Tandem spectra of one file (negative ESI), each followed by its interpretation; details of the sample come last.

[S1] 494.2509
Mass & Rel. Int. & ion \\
78.9565 & 14.05 &  \\
91.0205 & 14.05 &  \\
152.9992 & 100.00 &  \\
171.0056 & 14.05 & C3H8O6P- \\
192.0468 & 7.03 &  \\
220.0630 & 7.03 & C11H10NO4- \\
236.0755 & 7.03 &  \\
296.0090 & 7.03 &  \\
407.2156 & 64.06 &  \\
494.2459 & 7.03 &  \\
Best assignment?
Likely the lipid LPS 16:1 (C22H42NO9P, [M-H]-). Elutes at 4.0 min.

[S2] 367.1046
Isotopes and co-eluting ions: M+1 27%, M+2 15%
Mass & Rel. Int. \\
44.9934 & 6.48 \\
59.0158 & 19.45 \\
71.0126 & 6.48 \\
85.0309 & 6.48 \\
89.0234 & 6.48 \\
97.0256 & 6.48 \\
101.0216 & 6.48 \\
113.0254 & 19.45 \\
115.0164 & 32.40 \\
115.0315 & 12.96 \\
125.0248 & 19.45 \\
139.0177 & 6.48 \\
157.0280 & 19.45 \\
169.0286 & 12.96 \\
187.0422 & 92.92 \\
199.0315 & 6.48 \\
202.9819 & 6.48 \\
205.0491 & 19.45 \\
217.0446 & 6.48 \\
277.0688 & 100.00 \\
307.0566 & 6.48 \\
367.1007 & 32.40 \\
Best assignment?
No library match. No formula scored well. Precursor loses C6H10O5 to 205.0491, C6H12O6 to 187.0422. Low-mass fragments fit 113.0254 C5H5O3-, 89.0234 C3H5O3-, 85.0309 C4H5O2-, 71.0126 C3H3O2-. Elutes at 4.1 min.

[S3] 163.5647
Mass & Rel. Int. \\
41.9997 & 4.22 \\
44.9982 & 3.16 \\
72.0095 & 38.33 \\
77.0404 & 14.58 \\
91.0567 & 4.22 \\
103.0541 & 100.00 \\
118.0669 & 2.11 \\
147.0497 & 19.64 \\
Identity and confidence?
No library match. No formula scored well. The spectrum may be mixed. Elutes at 4.1 min.

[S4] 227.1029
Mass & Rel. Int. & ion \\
70.0297 & 23.60 & C3H4NO- \\
82.0285 & 91.02 & C4H4NO- \\
84.0078 & 11.80 & C3H2NO2- \\
112.0387 & 23.60 &  \\
116.0692 & 11.80 &  \\
116.0783 & 11.80 &  \\
127.0884 & 35.40 & C6H11N2O- \\
153.1017 & 11.80 & C8H13N2O- (loss of C2H2O3) \\
165.1075 & 11.80 &  \\
183.1158 & 100.00 &  \\
Which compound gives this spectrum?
Composition C10H15N2O4-; not identified further. Likely class: Carboxylic acids and derivatives. Elutes at 4.0 min.

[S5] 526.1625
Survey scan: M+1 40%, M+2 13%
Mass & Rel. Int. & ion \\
74.0085 & 15.64 & C2H4NS- \\
74.0254 & 2.93 &  \\
92.9300 & 2.93 &  \\
117.9905 & 2.93 &  \\
127.0883 & 8.80 & C6H11N2O- \\
153.0704 & 2.93 &  \\
154.0001 & 2.93 &  \\
158.0598 & 14.66 & C10H8NO- \\
171.0551 & 2.93 &  \\
174.0600 & 11.73 & C7H12NO2S- \\
192.0525 & 100.00 & C6H10NO6- \\
208.0419 & 5.87 &  \\
215.0825 & 2.93 &  \\
232.1089 & 5.87 & C12H14N3O2- \\
236.0409 & 39.94 &  \\
245.1223 & 8.80 & C12H21O3S- \\
255.1040 & 5.87 &  \\
286.1468 & 8.80 &  \\
286.1563 & 2.93 &  \\
289.0922 & 2.93 &  \\
289.1137 & 8.80 &  \\
307.1157 & 5.87 &  \\
312.1324 & 2.93 &  \\
333.0925 & 2.93 &  \\
350.1331 & 2.93 &  \\
350.1489 & 2.93 &  \\
350.1647 & 2.93 &  \\
526.1581 & 5.87 &  \\
Which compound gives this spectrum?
[M-H]- of C26H29N3O7S; a weak lead is CC1(C)SC(C(NC(=O)Cc2ccccc2)C(=O)O)N(C(=O)CNC(=O)Cc2ccccc2)C1C(=O)O or something close to it. Likely class: Peptidomimetics. Elutes at 4.1 min.
Possible structures for C26H29N3O7S [M-H]- (probability): CC1(C)SC(C(NC(=O)Cc2ccccc2)C(=O)O)N(C(=O)CNC(=O)Cc2ccccc2)C1C(=O)O (26%); not listed (74%)

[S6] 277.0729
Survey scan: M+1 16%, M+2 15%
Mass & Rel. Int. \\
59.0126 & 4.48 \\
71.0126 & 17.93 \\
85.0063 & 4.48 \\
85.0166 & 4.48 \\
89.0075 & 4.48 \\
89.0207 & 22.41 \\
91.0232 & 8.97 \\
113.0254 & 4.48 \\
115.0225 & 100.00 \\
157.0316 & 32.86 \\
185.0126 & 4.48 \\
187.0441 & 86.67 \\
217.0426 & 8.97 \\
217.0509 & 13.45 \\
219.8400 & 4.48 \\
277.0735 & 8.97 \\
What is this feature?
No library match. No formula scored well. Precursor loses C2H4O2 to 217.0509. Low-mass fragments fit 71.0126 C3H3O2-. Elutes at 4.0 min.

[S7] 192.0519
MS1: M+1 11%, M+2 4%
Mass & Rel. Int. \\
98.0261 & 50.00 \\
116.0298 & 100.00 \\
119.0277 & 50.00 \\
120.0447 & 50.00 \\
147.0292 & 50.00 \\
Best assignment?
Composition C7H6N5O2-; not identified further. A better scan would help confirm this. Much of the strong signal is not assigned to this ion. Elutes at 4.0 min.

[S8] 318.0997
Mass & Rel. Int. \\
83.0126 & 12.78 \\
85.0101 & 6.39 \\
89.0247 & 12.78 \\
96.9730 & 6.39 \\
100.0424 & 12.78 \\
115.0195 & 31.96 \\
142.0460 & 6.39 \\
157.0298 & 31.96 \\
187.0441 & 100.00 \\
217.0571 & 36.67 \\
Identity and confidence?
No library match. Formula candidates: C13H20NO6S- (score 0.13, explains 87%). Precursor loses C8H13NO5 to 115.0195. Elutes at 4.1 min.

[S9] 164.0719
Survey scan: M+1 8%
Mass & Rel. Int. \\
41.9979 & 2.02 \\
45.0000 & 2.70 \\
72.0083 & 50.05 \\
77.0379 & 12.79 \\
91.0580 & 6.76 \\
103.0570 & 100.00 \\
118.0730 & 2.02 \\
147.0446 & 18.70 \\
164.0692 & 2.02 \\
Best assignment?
Composition C9H10NO2-; not identified further. A better scan would help confirm this. Much of the strong signal is not assigned to this ion. Elutes at 4.1 min.

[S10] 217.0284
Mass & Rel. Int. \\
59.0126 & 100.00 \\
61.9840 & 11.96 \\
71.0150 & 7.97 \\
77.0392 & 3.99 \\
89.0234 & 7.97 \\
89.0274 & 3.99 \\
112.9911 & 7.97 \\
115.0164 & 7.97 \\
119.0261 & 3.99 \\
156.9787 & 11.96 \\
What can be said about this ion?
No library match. Formula candidates: C7H9N2O4S- (score 0.89, explains 90%). If right, neutral C7H10N2O4S, [M-H]-. Assuming C7H9N2O4S-: peaks explained: 115.0164 C3H3N2O3-, 112.9911 CH5O4S-, 89.0234 C3H5O3-, 71.0150 C3H3O2-, 59.0126 C2H3O2-. The spectrum may be mixed. Elutes at 4.0 min.

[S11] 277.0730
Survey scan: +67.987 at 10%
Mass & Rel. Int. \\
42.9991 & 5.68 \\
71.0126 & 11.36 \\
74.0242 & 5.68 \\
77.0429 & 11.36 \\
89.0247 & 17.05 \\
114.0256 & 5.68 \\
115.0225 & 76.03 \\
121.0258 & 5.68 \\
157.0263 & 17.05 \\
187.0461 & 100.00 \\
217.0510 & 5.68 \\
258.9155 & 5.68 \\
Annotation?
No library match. No formula scored well. Low-mass fragments fit 74.0242 C2H4NO2-, 71.0126 C3H3O2-. Elutes at 4.0 min.

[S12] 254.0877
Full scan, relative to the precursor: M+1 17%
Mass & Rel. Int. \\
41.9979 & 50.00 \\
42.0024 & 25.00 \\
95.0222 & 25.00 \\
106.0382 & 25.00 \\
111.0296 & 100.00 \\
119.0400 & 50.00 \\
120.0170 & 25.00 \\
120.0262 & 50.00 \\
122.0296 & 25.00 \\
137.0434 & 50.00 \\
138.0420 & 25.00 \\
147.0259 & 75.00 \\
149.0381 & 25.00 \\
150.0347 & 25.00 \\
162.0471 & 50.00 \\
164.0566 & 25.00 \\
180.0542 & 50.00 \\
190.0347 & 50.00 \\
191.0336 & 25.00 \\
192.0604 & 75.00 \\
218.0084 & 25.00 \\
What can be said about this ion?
Ion formula probably C9H12N5O4-. A better scan would help confirm this. Much of the strong signal is not assigned to this ion. Elutes at 4.0 min.

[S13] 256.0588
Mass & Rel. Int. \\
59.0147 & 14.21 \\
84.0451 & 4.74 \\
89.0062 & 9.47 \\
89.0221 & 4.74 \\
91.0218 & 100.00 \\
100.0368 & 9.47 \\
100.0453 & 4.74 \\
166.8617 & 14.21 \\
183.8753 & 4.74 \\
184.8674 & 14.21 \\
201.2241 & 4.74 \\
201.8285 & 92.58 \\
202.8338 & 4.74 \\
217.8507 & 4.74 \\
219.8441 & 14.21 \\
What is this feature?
Ion formula probably C8H15ClNO6-. Another ion of the same compound would help confirm this. Much of the strong signal is not assigned to this ion. Elutes at 4.0 min.

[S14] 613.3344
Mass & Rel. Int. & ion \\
152.9904 & 16.92 &  \\
241.0039 & 4.23 &  \\
407.2211 & 16.92 & C19H36O7P- \\
433.2722 & 8.46 & C22H42O6P- \\
494.2301 & 4.23 &  \\
613.3343 & 100.00 & C28H54O12P- precursor \\
Best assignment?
Ion formula probably C28H54O12P-. Elutes at 4.0 min.
Possible structures for C28H55O12P [M-H]- (probability): CCCCCCCCCCCCCCCCCC(=O)OCC(COP(=O)(O)OC1C(O)C(O)C(O)C(O)C1O)OC (14%); not listed (86%)

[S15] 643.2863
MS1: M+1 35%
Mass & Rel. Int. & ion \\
153.0009 & 9.22 &  \\
241.0104 & 12.30 & C6H10O8P- \\
241.0192 & 3.07 &  \\
283.2260 & 3.07 & C17H31O3- \\
297.2868 & 3.07 &  \\
315.0412 & 6.15 & C16H12O5P- \\
315.0637 & 9.22 &  \\
327.2254 & 6.15 &  \\
328.2302 & 3.07 &  \\
463.2045 & 6.15 & C28H32O4P- \\
463.2256 & 15.37 & C25H36O6P- \\
607.2700 & 3.07 & C31H44O10P- (loss of 2 H2O) \\
613.2995 & 6.15 &  \\
613.3239 & 29.35 &  \\
614.3195 & 3.07 &  \\
641.2652 & 3.07 &  \\
643.2950 & 100.00 & C31H48O12P- precursor \\
Annotation?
Composition C31H48O12P-; not identified further. Likely class: Glycerophospholipids. A better scan would help confirm this. Elutes at 4.0 min.

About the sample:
Species: Homo sapiens
Mass spectrometer: ABI Sciex 6600 TripleTOF
Material: Cultured cells
Strain: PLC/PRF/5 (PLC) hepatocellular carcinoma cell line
Genotype: wild type
Sample: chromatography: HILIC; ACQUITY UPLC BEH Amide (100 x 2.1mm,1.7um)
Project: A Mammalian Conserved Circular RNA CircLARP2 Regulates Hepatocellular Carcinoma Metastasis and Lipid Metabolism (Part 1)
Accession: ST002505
